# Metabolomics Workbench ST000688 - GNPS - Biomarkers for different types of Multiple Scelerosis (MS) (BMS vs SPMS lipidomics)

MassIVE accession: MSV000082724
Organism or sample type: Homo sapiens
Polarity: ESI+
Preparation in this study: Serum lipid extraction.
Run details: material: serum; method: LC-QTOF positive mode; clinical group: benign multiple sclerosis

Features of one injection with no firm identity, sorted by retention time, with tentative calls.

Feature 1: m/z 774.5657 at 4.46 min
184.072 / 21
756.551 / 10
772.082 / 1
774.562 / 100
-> Probably PC 34:2;O, C42H80NO9P, as [M+H]+. (p = 0.78).
Annotated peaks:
- 184.072 C5H15NO4P+
- 756.551 C42H79NO8P+
- 774.562 C42H81NO9P+ precursor

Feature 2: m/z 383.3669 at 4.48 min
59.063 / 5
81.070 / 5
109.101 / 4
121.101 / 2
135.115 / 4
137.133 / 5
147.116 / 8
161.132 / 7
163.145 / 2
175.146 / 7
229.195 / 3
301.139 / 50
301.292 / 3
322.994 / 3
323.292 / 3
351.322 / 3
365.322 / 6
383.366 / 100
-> Tentative composition C28H47+. This scan alone may not settle the call.

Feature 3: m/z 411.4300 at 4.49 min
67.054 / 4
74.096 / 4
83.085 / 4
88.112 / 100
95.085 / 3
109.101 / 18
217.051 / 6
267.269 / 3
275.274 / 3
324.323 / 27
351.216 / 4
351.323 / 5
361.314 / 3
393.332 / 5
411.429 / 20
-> Ion C26H55N2O+, likely [M]+ of C26H55N2O; structure open. (p = 0.86).
Chance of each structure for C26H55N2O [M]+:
- dimethyl-[3-(octadecanoylamino)propyl]-propylazanium, CCCCCCCCCCCCCCCCCC(=O)NCCC[N+](C)(C)CCC 7%
- diethyl-methyl-[3-(octadecanoylamino)propyl]azanium, CCCCCCCCCCCCCCCCCC(=O)NCCC[N+](C)(CC)CC 7%
- CCCCCCCCCCCCCCCCCC(=O)NC(CC)[N+](C)(C)CCC (in silico) 5%
- diethyl-methyl-[1-(octadecanoylamino)propyl]azanium, CCCCCCCCCCCCCCCCCC(=O)NC(CC)[N+](C)(CC)CC 4%
- not listed 77%
Annotated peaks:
- 67.054 C5H7+
- 74.096 C4H12N+
- 88.112 C5H14N+
- 109.101 C8H13+
- 411.429 C26H55N2O+ precursor
